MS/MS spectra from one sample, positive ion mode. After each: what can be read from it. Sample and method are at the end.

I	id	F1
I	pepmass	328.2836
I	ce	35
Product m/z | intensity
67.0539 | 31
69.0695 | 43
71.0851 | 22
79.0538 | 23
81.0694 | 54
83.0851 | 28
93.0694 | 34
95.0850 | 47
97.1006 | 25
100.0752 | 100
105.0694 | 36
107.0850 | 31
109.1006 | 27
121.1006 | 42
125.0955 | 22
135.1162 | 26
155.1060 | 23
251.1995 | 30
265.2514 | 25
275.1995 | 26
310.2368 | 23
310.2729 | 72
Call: Precursor loses H2O to 310.2729. The spectrum may be mixed. Retention 1.9 min.

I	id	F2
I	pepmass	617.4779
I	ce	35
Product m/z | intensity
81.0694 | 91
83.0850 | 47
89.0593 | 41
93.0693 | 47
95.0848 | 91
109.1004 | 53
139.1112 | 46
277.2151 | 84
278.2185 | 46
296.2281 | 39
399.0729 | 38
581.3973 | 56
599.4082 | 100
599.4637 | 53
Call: Tentative composition C38H65O6+. A better scan would help confirm this. (p = 0.70). Retention 1.8 min.
Assigned peaks: m/z 599.4637 C38H63O5+ (H2O lost); m/z 277.2151 C18H29O2+; m/z 139.1112 C9H15O+; m/z 109.1004 C8H13+; m/z 95.0848 C7H11+; m/z 93.0693 C7H9+; m/z 83.0850 C6H11+; m/z 81.0694 C6H9+

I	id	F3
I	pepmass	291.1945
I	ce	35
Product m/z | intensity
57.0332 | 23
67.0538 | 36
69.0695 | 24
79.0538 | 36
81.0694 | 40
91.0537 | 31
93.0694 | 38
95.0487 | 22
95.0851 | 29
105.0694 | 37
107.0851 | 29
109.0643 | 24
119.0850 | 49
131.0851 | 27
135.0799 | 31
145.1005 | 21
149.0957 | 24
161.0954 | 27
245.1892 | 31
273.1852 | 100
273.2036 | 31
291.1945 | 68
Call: Composition C18H27O3+; not identified further. (p = 1.00). Retention 2.0 min.
Assigned peaks: m/z 291.1945 C18H27O3+ precursor; m/z 245.1892 C17H25O+ (CH2O2 lost); m/z 161.0954 C11H13O+; m/z 149.0957 C10H13O+; m/z 145.1005 C11H13+; m/z 135.0799 C9H11O+; m/z 131.0851 C10H11+; m/z 119.0850 C9H11+; m/z 109.0643 C7H9O+; m/z 107.0851 C8H11+; m/z 105.0694 C8H9+; m/z 95.0851 C7H11+; m/z 95.0487 C6H7O+; m/z 93.0694 C7H9+; m/z 91.0537 C7H7+; m/z 81.0694 C6H9+; m/z 79.0538 C6H7+; m/z 69.0695 C5H9+; m/z 67.0538 C5H7+; m/z 57.0332 C3H5O+

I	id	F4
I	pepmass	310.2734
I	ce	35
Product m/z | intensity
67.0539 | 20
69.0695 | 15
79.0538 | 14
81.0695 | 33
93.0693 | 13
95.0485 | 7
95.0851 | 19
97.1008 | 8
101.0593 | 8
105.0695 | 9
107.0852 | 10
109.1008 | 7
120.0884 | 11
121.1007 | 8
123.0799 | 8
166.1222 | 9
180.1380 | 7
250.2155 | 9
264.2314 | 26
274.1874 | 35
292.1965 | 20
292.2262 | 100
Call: Composition C19H36NO2+; not identified further. A better scan would help confirm this. Retention 1.9 min.

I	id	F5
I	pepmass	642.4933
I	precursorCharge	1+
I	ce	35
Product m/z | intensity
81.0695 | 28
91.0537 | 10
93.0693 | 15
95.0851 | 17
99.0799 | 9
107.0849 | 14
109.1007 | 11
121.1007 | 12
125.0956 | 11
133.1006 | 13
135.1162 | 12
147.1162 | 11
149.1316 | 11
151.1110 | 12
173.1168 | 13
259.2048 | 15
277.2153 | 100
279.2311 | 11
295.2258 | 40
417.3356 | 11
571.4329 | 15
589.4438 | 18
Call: Ion C36H68NO8+, likely [M+NH4]+ of C36H64O8; structure open. (p = 0.79). Retention 1.9 min.
Assigned peaks: m/z 589.4438 C36H61O6+ (2 H2O + NH3 lost); m/z 571.4329 C36H59O5+ (H9NO3 lost); m/z 295.2258 C18H31O3+; m/z 279.2311 C18H31O2+; m/z 277.2153 C18H29O2+; m/z 259.2048 C18H27O+; m/z 173.1168 C9H17O3+; m/z 151.1110 C10H15O+; m/z 149.1316 C11H17+; m/z 147.1162 C11H15+; m/z 135.1162 C10H15+; m/z 133.1006 C10H13+; m/z 125.0956 C8H13O+; m/z 121.1007 C9H13+; m/z 109.1007 C8H13+; m/z 107.0849 C8H11+; m/z 99.0799 C6H11O+; m/z 95.0851 C7H11+; m/z 93.0693 C7H9+; m/z 91.0537 C7H7+; m/z 81.0695 C6H9+

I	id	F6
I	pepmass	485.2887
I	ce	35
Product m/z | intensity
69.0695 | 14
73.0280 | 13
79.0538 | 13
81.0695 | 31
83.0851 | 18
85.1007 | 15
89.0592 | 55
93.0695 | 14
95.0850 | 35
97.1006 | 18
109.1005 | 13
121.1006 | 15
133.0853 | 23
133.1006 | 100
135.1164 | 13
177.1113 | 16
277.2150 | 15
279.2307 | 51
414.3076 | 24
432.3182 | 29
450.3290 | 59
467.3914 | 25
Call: Tentatively CCCc1ccc(C2OC(C(O)CO)C3OC(c4ccc(CCC)cc4)OC(CCC)C3O2)cc1 (C29H40O6, [M+H]+). Likely class: Benzene and substituted derivatives. A better scan would help confirm this. (p = 0.61). Retention 1.8 min.
Assigned peaks: m/z 279.2307 C18H31O2+; m/z 277.2150 C18H29O2+; m/z 135.1164 C10H15+; m/z 133.1006 C10H13+; m/z 121.1006 C9H13+; m/z 109.1005 C8H13+; m/z 97.1006 C7H13+; m/z 95.0850 C7H11+; m/z 93.0695 C7H9+; m/z 85.1007 C6H13+; m/z 83.0851 C6H11+; m/z 81.0695 C6H9+; m/z 79.0538 C6H7+; m/z 73.0280 C3H5O2+; m/z 69.0695 C5H9+
Structure candidates for C29H40O6 [M+H]+, most likely first: CCCc1ccc(C2OC(C(O)CO)C3OC(c4ccc(CCC)cc4)OC(CCC)C3O2)cc1 (0.61); other (0.39)

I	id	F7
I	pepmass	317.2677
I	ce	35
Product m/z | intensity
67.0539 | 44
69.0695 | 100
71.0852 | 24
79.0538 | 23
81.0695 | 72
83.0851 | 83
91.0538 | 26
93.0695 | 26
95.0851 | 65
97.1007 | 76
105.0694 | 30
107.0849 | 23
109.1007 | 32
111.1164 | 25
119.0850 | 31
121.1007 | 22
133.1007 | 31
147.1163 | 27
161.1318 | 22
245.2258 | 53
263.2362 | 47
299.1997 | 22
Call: Likely 9,10-Dihydroxystearic acid, CCCCCCCCC(O)C(O)CCCCCCCC(=O)O or a close isomer (C18H36O4, [M+H]+). Likely class: Fatty Acyls. (p = 0.82) The spectrum may be mixed. Retention 1.8 min.
Assigned peaks: m/z 263.2362 C18H31O+ (3 H2O lost); m/z 245.2258 C18H29+ (H8O4 lost); m/z 161.1318 C12H17+; m/z 147.1163 C11H15+; m/z 133.1007 C10H13+; m/z 121.1007 C9H13+; m/z 119.0850 C9H11+; m/z 111.1164 C8H15+; m/z 109.1007 C8H13+; m/z 107.0849 C8H11+; m/z 105.0694 C8H9+; m/z 97.1007 C7H13+; m/z 95.0851 C7H11+; m/z 93.0695 C7H9+; m/z 91.0538 C7H7+; m/z 83.0851 C6H11+; m/z 81.0695 C6H9+; m/z 79.0538 C6H7+; m/z 71.0852 C5H11+; m/z 69.0695 C5H9+; m/z 67.0539 C5H7+

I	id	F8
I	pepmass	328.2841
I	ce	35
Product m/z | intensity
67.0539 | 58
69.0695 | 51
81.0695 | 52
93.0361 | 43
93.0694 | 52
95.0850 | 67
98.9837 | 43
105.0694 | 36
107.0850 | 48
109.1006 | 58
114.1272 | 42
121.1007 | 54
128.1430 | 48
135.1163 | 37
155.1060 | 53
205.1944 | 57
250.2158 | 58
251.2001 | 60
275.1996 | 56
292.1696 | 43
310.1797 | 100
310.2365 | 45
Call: Tentative composition C19H38NO3+. A better scan would help confirm this. (p = 0.88). Retention 1.9 min.
Assigned peaks: m/z 251.2001 C16H27O2+ (C3H11NO lost); m/z 250.2158 C16H28NO+ (C3H10O2 lost); m/z 155.1060 C9H15O2+; m/z 135.1163 C10H15+; m/z 121.1007 C9H13+; m/z 109.1006 C8H13+; m/z 107.0850 C8H11+; m/z 105.0694 C8H9+; m/z 95.0850 C7H11+; m/z 93.0694 C7H9+; m/z 81.0695 C6H9+; m/z 69.0695 C5H9+; m/z 67.0539 C5H7+

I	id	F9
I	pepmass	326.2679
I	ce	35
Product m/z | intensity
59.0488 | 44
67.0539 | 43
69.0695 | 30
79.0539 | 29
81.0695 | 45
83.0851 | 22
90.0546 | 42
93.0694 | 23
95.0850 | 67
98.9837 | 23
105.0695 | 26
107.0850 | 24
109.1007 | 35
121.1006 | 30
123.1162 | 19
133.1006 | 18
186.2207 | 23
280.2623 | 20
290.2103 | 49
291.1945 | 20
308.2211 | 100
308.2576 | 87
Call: Composition C19H36NO3+; not identified further. (p = 1.00) The spectrum may be mixed. Retention 2.0 min.
Assigned peaks: m/z 308.2576 C19H34NO2+ (H2O lost); m/z 280.2623 C18H34NO+ (CH2O2 lost); m/z 186.2207 C12H28N+; m/z 133.1006 C10H13+; m/z 123.1162 C9H15+; m/z 121.1006 C9H13+; m/z 109.1007 C8H13+; m/z 107.0850 C8H11+; m/z 105.0695 C8H9+; m/z 95.0850 C7H11+; m/z 93.0694 C7H9+; m/z 90.0546 C3H8NO2+; m/z 83.0851 C6H11+; m/z 81.0695 C6H9+; m/z 79.0539 C6H7+; m/z 69.0695 C5H9+; m/z 67.0539 C5H7+; m/z 59.0488 C3H7O+

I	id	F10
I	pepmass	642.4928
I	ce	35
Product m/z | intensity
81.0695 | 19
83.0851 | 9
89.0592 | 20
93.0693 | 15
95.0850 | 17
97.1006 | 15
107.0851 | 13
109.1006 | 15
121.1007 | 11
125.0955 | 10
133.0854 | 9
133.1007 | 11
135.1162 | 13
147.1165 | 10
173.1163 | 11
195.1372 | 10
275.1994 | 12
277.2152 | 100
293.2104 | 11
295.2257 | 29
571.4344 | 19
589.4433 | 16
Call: Ion C36H68NO8+, likely [M+NH4]+ of C36H64O8; structure open. (p = 0.78) The spectrum may be mixed. Retention 2.0 min.
Assigned peaks: m/z 589.4433 C36H61O6+ (2 H2O + NH3 lost); m/z 571.4344 C36H59O5+ (H9NO3 lost); m/z 295.2257 C18H31O3+; m/z 293.2104 C18H29O3+; m/z 277.2152 C18H29O2+; m/z 275.1994 C18H27O2+; m/z 195.1372 C12H19O2+; m/z 173.1163 C9H17O3+; m/z 147.1165 C11H15+; m/z 135.1162 C10H15+; m/z 133.1007 C10H13+; m/z 125.0955 C8H13O+; m/z 121.1007 C9H13+; m/z 109.1006 C8H13+; m/z 107.0851 C8H11+; m/z 97.1006 C7H13+; m/z 95.0850 C7H11+; m/z 93.0693 C7H9+; m/z 83.0851 C6H11+; m/z 81.0695 C6H9+

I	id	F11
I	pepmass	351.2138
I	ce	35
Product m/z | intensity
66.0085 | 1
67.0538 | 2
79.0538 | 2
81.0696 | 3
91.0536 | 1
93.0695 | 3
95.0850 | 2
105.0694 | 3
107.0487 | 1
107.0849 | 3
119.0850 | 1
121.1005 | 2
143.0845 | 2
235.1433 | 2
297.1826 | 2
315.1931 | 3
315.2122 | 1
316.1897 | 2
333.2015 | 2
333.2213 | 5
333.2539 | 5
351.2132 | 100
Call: Ion C18H32NaO5+, likely [M+Na]+ of C18H32O5; structure open. Another ion of the same compound would help confirm this. (p = 0.76). Retention 2.0 min.
Assigned peaks: m/z 351.2132 C18H32NaO5+ precursor; m/z 333.2015 C18H30NaO4+ (H2O lost); m/z 143.0845 C11H11+; m/z 121.1005 C9H13+; m/z 119.0850 C9H11+; m/z 107.0849 C8H11+; m/z 107.0487 C7H7O+; m/z 105.0694 C8H9+; m/z 95.0850 C7H11+; m/z 93.0695 C7H9+; m/z 91.0536 C7H7+; m/z 81.0696 C6H9+; m/z 79.0538 C6H7+; m/z 67.0538 C5H7+

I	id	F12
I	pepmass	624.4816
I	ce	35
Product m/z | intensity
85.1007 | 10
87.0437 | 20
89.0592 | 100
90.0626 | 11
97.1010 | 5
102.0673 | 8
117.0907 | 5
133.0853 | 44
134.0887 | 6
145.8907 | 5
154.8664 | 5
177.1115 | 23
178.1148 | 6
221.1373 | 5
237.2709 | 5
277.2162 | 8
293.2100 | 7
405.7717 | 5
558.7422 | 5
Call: Ion C36H66NO7+, likely [M+NH4]+ of C36H62O7; structure open. (p = 0.79) The spectrum may be mixed. Retention 1.9 min.
Assigned peaks: m/z 293.2100 C18H29O3+; m/z 117.0907 C6H13O2+; m/z 97.1010 C7H13+; m/z 87.0437 C4H7O2+; m/z 85.1007 C6H13+

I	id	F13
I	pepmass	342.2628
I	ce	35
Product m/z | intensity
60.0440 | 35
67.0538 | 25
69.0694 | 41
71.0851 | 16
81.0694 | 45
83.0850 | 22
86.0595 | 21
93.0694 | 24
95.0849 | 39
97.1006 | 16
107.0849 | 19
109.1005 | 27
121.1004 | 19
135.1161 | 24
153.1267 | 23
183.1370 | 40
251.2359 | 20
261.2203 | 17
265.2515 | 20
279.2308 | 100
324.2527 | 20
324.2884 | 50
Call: Tentative composition C19H36NO4+. (p = 0.78). Retention 1.8 min.
Assigned peaks: m/z 324.2527 C19H34NO3+ (H2O lost); m/z 279.2308 C18H31O2+ (CH5NO2 lost); m/z 265.2515 C18H33O+ (CH3NO3 lost); m/z 261.2203 C18H29O+ (CH7NO3 lost); m/z 251.2359 C17H31O+ (C2H5NO3 lost); m/z 183.1370 C11H19O2+; m/z 153.1267 C10H17O+; m/z 135.1161 C10H15+; m/z 121.1004 C9H13+; m/z 109.1005 C8H13+; m/z 107.0849 C8H11+; m/z 97.1006 C7H13+; m/z 95.0849 C7H11+; m/z 93.0694 C7H9+; m/z 86.0595 C4H8NO+; m/z 83.0850 C6H11+; m/z 81.0694 C6H9+; m/z 71.0851 C5H11+; m/z 69.0694 C5H9+; m/z 67.0538 C5H7+; m/z 60.0440 C2H6NO+

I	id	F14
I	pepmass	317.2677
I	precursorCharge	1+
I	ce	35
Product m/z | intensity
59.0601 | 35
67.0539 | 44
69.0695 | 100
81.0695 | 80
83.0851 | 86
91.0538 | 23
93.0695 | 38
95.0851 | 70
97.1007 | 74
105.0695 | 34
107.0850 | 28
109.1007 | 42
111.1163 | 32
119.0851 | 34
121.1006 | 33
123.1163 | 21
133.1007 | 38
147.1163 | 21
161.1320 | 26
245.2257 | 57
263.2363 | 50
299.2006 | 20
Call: Likely 9,10-Dihydroxystearic acid, CCCCCCCCC(O)C(O)CCCCCCCC(=O)O or a close isomer (C18H36O4, [M+H]+). Likely class: Fatty Acyls. (p = 0.82). Retention 2.0 min.
Assigned peaks: m/z 263.2363 C18H31O+ (3 H2O lost); m/z 245.2257 C18H29+ (H8O4 lost); m/z 161.1320 C12H17+; m/z 147.1163 C11H15+; m/z 133.1007 C10H13+; m/z 123.1163 C9H15+; m/z 121.1006 C9H13+; m/z 119.0851 C9H11+; m/z 111.1163 C8H15+; m/z 109.1007 C8H13+; m/z 107.0850 C8H11+; m/z 105.0695 C8H9+; m/z 97.1007 C7H13+; m/z 95.0851 C7H11+; m/z 93.0695 C7H9+; m/z 91.0538 C7H7+; m/z 83.0851 C6H11+; m/z 81.0695 C6H9+; m/z 69.0695 C5H9+; m/z 67.0539 C5H7+

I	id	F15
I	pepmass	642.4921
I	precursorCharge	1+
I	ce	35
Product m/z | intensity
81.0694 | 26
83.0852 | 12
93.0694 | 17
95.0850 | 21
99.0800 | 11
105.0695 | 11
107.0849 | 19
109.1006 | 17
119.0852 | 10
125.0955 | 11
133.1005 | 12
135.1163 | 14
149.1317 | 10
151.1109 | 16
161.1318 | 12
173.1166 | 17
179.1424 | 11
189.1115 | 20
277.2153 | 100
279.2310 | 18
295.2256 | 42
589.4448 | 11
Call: Ion C36H68NO8+, likely [M+NH4]+ of C36H64O8; structure open. (p = 0.79). Retention 1.9 min.
Assigned peaks: m/z 589.4448 C36H61O6+ (2 H2O + NH3 lost); m/z 295.2256 C18H31O3+; m/z 279.2310 C18H31O2+; m/z 277.2153 C18H29O2+; m/z 189.1115 C9H17O4+; m/z 179.1424 C12H19O+; m/z 173.1166 C9H17O3+; m/z 161.1318 C12H17+; m/z 151.1109 C10H15O+; m/z 149.1317 C11H17+; m/z 135.1163 C10H15+; m/z 133.1005 C10H13+; m/z 125.0955 C8H13O+; m/z 119.0852 C9H11+; m/z 109.1006 C8H13+; m/z 107.0849 C8H11+; m/z 105.0695 C8H9+; m/z 99.0800 C6H11O+; m/z 95.0850 C7H11+; m/z 93.0694 C7H9+; m/z 83.0852 C6H11+; m/z 81.0694 C6H9+

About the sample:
Species: Homo sapiens
MS platform: Obitrap ID-X Tribrid
Sample: method: HILIC, positive ESI, metabolomics; time: 872 days post-mortem; material: tibial bone; clinical group: deceased body donor; decomposition stage: Skeletonised
Project: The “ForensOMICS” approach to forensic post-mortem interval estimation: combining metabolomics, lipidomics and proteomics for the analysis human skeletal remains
